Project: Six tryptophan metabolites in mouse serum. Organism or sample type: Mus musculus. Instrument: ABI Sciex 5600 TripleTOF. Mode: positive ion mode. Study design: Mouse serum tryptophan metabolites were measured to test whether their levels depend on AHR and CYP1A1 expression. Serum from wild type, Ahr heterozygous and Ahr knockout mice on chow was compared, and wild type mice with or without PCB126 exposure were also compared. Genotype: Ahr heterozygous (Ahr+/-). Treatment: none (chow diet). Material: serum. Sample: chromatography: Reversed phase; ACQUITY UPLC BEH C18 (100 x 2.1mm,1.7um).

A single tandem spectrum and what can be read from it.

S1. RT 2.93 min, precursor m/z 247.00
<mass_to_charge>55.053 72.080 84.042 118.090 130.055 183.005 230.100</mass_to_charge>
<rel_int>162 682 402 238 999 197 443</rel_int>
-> Likely inorganic or metal-containing ion. This scan alone may not settle the call.
